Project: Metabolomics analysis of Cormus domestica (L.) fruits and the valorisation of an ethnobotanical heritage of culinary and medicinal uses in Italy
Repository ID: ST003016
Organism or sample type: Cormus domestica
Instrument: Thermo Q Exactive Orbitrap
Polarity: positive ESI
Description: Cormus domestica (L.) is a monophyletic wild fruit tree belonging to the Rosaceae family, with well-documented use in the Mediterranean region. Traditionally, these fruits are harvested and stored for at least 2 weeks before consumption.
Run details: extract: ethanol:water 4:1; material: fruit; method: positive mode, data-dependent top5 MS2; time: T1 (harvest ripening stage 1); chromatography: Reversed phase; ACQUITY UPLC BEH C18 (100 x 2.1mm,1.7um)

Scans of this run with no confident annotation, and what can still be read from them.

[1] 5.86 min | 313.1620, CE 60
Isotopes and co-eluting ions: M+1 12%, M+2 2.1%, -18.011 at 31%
  181.084; 100 C8H14NaO3+
  313.163; 79 C14H26NaO6+ (precursor)
  183.063; 73 C7H12NaO4+
  123.042; 31 C5H8NaO2+
  138.065; 25
  95.047; 18 C4H8NaO+
  80.023; 16
  195.100; 14 C9H16NaO3+
  255.121; 14 C11H20NaO5+ (loss of C3H6O)
  137.058; 6 C6H10NaO2+
  165.052; 6 C7H10NaO3+
  121.063; 4 C6H10NaO+
  283.117; 4
  81.070; 4
  125.021; 3
  67.054; 3
  79.054; 3
  81.034; 3
  95.085; 3
  91.054; 2
  69.034; 2
  69.070; 2
Which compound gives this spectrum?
Likely formula C14H26O6 ([M+Na]+, ion C14H26NaO6+).

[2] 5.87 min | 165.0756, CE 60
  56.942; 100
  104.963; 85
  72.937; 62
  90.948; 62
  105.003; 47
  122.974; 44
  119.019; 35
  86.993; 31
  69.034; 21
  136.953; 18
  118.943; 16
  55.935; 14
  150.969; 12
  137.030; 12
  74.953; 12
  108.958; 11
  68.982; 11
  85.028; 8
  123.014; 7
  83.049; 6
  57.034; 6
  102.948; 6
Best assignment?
Likely formula C6H12O5 ([M+H]+, ion C6H13O5+). Much of the strong signal is not assigned to this ion. The spectrum may be mixed.

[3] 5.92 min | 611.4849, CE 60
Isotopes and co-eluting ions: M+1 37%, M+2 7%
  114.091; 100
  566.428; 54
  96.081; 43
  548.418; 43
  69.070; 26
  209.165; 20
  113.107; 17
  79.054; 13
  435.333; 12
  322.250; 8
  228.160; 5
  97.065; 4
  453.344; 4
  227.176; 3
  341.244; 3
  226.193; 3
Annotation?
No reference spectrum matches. Candidate ion formulas, none certain: C32H63N6O5+, score 0.39. Precursor loses C2H7N to 566.428. Fragments with one fitting formula: 114.091 C6H12NO+, 113.107 C6H13N2+, 96.081 C6H10N+, 79.054 C6H7+, 69.070 C5H9+.

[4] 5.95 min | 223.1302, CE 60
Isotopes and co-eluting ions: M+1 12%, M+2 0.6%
  223.131; 100 C11H20NaO3+ (precursor)
  56.965; 11
  165.089; 11 C8H14NaO2+ (loss of C3H6O)
  191.104; 9 C10H16NaO2+ (loss of CH4O)
  91.054; 6 C7H7+
  79.054; 6 C6H7+
  107.085; 6 C8H11+
  123.081; 5 C8H11O+
  81.070; 5 C6H9+
  93.070; 4 C7H9+
  95.049; 4 C6H7O+
  163.075; 4
  105.070; 4 C8H9+
  125.096; 4 C8H13O+ (loss of C3H7NaO2)
  163.028; 4
  67.054; 4 C5H7+
  84.960; 3
  121.101; 3 C9H13+
  69.070; 3 C5H9+
  141.046; 3
  159.118; 3
  119.001; 3
Annotation?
Tentative composition C11H20NaO3+. A better scan would help confirm this.

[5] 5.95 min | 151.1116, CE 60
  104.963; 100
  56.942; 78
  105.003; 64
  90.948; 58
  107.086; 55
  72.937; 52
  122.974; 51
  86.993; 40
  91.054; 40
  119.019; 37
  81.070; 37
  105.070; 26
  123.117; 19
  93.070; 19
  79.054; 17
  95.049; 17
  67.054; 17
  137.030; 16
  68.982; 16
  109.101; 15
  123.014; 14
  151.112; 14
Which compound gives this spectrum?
The ion is C10H15O+. Much of the strong signal is not assigned to this ion. The spectrum may be mixed.

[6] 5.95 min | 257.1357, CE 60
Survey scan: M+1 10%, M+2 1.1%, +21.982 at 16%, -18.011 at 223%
  257.136; 100 C11H22NaO5+ (precursor)
  123.081; 3 C8H11O+
  67.054; 3 C5H7+
  81.070; 3 C6H9+
  84.960; 2
  95.049; 2 C6H7O+
  56.965; 1
  134.049; 1
  79.054; 1 C6H7+
  95.086; 1 C7H11+
  69.070; 1 C5H9+
  58.995; 1
  83.086; 1 C6H11+
  51.938; 1
Best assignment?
Tentative composition C11H22NaO5+. A better scan would help confirm this.

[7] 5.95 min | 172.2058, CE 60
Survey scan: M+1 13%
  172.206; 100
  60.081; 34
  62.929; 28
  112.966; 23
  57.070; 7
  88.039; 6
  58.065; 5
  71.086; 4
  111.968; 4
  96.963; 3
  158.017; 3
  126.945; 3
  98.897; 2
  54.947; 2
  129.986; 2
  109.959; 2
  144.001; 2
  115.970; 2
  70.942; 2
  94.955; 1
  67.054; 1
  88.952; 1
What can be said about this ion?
Likely formula C11H26N ([M]+, ion C11H26N+).

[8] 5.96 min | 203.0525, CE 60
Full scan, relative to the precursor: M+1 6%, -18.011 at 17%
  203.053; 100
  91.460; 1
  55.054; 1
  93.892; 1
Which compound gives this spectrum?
Tentative composition C6H12NaO6+. A better scan would help confirm this.

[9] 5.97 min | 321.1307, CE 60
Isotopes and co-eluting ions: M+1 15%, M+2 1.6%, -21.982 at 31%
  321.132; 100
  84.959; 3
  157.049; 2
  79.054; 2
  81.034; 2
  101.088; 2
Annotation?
The ion is C15H22NaO6+. This ion alone may not settle the call.

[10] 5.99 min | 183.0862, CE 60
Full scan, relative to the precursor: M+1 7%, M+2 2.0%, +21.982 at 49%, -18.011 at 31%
  69.034; 100 C4H5O+
  98.984; 45
  83.049; 29 C5H7O+
  85.028; 25 C4H5O2+ (loss of C2H10O4)
  57.034; 17 C3H5O+
  111.044; 17 C6H7O2+ (loss of H8O4)
  61.029; 16 C2H5O2+
  129.055; 15 C6H9O3+ (loss of 3 H2O)
  99.044; 11 C5H7O2+ (loss of CH8O4)
  87.044; 9 C4H7O2+ (loss of C2H8O4)
  81.034; 9 C5H5O+
  55.054; 8 C4H7+
  56.942; 7
  71.049; 7 C4H7O+
  73.029; 6 C3H5O2+
  104.963; 6
  123.081; 6
  103.039; 6 C4H7O3+ (loss of C2H8O3)
  55.018; 5 C3H3O+
  127.016; 5
  123.964; 4
  90.948; 4
What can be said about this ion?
Likely Mannitol, OCC(O)C(O)C(O)C(O)CO or a close isomer (C6H14O6, [M+H]+).
Possible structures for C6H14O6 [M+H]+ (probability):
Mannitol, OCC(O)C(O)C(O)C(O)CO, p=80%
other, p=20%

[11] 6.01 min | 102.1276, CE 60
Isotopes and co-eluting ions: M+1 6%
  102.128; 100 C6H16N+ (precursor)
  74.096; 18 C4H12N+ (loss of C2H4)
  58.065; 13 C3H8N+ (loss of C3H8)
  72.081; 4 C4H10N+ (loss of C2H6)
  57.070; 3 C4H9+ (loss of C2H7N)
  74.060; 2
  85.028; 1
  56.050; 1
What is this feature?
[M+H]+ of C6H15N; best candidate, uncertain: Triethylamine, CCN(CC)CC. Class: Organonitrogen compounds.
Possible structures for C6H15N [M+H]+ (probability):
Triethylamine, CCN(CC)CC, p=62%
other, p=38%

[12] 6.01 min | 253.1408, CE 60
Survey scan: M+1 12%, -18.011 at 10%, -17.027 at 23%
  123.042; 100 C5H8NaO2+
  253.141; 74 C12H22NaO4+ (precursor)
  139.073; 28 C6H12NaO2+
  165.089; 23 C8H14NaO2+ (loss of C4H8O2)
  81.070; 21 C6H9+
  67.054; 17 C5H7+
  85.029; 16 C4H5O2+
  91.054; 15 C7H7+
  79.054; 15 C6H7+
  123.081; 14 C8H11O+
  208.984; 13
  193.122; 13 C12H17O2+ (loss of H5NaO2)
  195.101; 12
  119.086; 12 C9H11+
  93.070; 12 C7H9+
  105.070; 11 C8H9+
  95.086; 10 C7H11+
  111.081; 10 C7H11O+
  127.039; 9 C6H7O3+
  125.060; 9 C7H9O2+
  177.092; 9
  107.086; 9 C8H11+
What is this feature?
Tentative composition C12H22NaO4+.

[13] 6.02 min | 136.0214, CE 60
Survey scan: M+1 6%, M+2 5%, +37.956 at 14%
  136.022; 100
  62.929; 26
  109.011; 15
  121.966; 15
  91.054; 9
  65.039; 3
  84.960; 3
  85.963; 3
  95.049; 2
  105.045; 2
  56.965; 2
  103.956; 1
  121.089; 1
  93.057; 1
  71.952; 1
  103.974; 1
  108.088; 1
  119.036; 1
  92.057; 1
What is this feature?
Tentative composition C7H6NS+.

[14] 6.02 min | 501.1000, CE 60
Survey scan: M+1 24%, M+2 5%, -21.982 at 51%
  501.101; 100 C22H22NaO12+ (precursor)
  185.042; 89 C6H10NaO5+
  338.040; 51 C16H11NaO7+•
  339.048; 46 C16H12NaO7+
  69.033; 2
Annotation?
[M+Na]+ of C22H22O12; a weak lead is Isorhamnetin-3-O-glucoside, COc1cc(-c2oc3cc(O)cc(O)c3c(=O)c2OC2OC(CO)C(O)C(O)C2O)ccc1O or something close to it. Class: Flavonoids.
Possible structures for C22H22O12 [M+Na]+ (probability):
Isorhamnetin-3-O-glucoside, COc1cc(-c2oc3cc(O)cc(O)c3c(=O)c2OC2OC(CO)C(O)C(O)C2O)ccc1O, p=65%
Rhamnetin 3-galactoside, COc1cc(O)c2c(=O)c(OC3OC(CO)C(O)C(O)C3O)c(-c3ccc(O)c(O)c3)oc2c1, p=20%
other, p=15%

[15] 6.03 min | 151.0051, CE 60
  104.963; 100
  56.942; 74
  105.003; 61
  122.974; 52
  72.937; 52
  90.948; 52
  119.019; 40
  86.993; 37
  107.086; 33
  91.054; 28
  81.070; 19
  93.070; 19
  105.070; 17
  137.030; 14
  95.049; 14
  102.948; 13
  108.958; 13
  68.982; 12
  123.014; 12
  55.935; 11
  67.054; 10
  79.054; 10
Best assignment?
Reads as inorganic or metal-containing ion. The spectrum may be mixed.

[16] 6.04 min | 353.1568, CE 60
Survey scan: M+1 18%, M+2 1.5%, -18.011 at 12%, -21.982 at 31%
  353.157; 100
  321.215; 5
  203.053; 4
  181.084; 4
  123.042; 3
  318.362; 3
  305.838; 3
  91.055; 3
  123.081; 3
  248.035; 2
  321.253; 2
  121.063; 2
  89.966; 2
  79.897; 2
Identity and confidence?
The ion is C16H26NaO7+. A better scan would help confirm this.

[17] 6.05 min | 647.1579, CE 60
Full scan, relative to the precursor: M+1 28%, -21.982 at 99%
  331.100; 100 C12H20NaO9+
  647.159; 82 C28H32NaO16+ (precursor)
  338.040; 10
  339.048; 8 C16H12NaO7+
  501.100; 7 C22H22NaO12+
  185.043; 4
  71.049; 2
  71.903; 2
  187.058; 2
  71.907; 2
Which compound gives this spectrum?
Likely isorhamnetin-3-O-rutinoside, COc1cc(-c2oc3cc(O)cc(O)c3c(=O)c2OC2OC(COC3OC(C)C(O)C(O)C3O)C(O)C(O)C2O)ccc1O or a close isomer (C28H32O16, [M+Na]+).

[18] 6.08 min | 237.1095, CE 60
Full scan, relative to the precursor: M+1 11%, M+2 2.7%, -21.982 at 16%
  237.111; 100 C11H18NaO4+ (precursor)
  177.089; 57 C9H14NaO2+ (loss of C2H4O2)
  57.034; 25 C3H5O+
  123.080; 22 C8H11O+
  69.070; 21 C5H9+
  84.960; 19
  79.054; 19 C6H7+
  55.054; 19 C4H7+
  93.070; 17 C7H9+
  67.054; 17 C5H7+
  137.097; 16 C9H13O+
  163.074; 16 C8H12NaO2+ (loss of C3H6O2)
  121.064; 16
  123.042; 15 C5H8NaO2+
  107.086; 15 C8H11+
  223.063; 14
  95.049; 14 C6H7O+
  81.070; 14 C6H9+
  56.965; 14
  95.086; 13 C7H11+
  83.085; 11 C6H11+
  177.123; 10
Best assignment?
Likely formula C11H18O4 ([M+Na]+, ion C11H18NaO4+).

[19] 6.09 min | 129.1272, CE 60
  69.070; 100 C5H9+ (loss of C3H8O)
  55.054; 25 C4H7+ (loss of C4H10O)
  64.927; 18
  69.034; 15
  85.028; 12
  83.049; 12
  55.018; 6
  57.034; 6 C3H5O+ (loss of C5H12)
  114.964; 5
  111.044; 4
  83.086; 4
  97.029; 3
  71.049; 3
  53.039; 2
  84.044; 2
  57.070; 2
  67.054; 2
What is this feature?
Likely formula C8H16O ([M+H]+, ion C8H17O+). The spectrum may be mixed.

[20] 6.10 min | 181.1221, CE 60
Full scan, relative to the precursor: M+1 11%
  123.081; 100 C8H11O+ (loss of C3H6O)
  84.960; 37
  56.965; 8
  102.970; 7
  67.054; 4
  97.008; 3
  105.070; 3
  121.101; 3
  111.023; 3
  167.055; 3
  79.054; 2
Which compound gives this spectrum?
Tentative composition C11H17O2+.
Possible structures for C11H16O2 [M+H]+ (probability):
3-methyl-2-(3-oxobutyl)cyclohex-2-en-1-one, CC(=O)CCC1=C(C)CCCC1=O, p=15%
3-methyl-2-(4-oxopentyl)cyclopent-2-en-1-one, CC(=O)CCCC1=C(C)CCC1=O, p=3%
other, p=82%

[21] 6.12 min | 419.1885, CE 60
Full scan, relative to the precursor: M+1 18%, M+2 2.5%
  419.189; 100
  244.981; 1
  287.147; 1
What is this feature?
The ion is C17H32NaO10+. This ion alone may not settle the call.

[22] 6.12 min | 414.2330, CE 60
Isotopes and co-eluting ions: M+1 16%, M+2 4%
  85.028; 100 C4H5O2+
  69.034; 83 C4H5O+
  97.028; 53 C5H5O2+
  115.039; 48 C5H7O3+
  133.050; 43 C5H9O4+
  87.044; 43 C4H7O2+
  57.034; 27 C3H5O+
  145.050; 19 C6H9O4+
  127.039; 11 C6H7O3+
  75.044; 8 C3H7O2+
  81.034; 7 C5H5O+
  59.049; 5 C3H7O+
  61.029; 5 C2H5O2+
  109.029; 5 C6H5O2+
  73.028; 4
  150.076; 3
  91.039; 3
  163.060; 3
  99.044; 2
What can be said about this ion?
[M+NH4]+ of C17H32O10; a weak lead is hexyl 6-O-pentopyranosylhexopyranoside, CCCCCCOC1OC(COC2OCC(O)C(O)C2O)C(O)C(O)C1O or something close to it. Class: Fatty Acyls.
Possible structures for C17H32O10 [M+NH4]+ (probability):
hexyl 6-O-pentopyranosylhexopyranoside, CCCCCCOC1OC(COC2OCC(O)C(O)C2O)C(O)C(O)C1O, p=61%
1-Hexanol arabinosylglucoside, CCCCCCOC1OC(COC2OC(CO)C(O)C2O)C(O)C(O)C1O, p=3%
other, p=36%
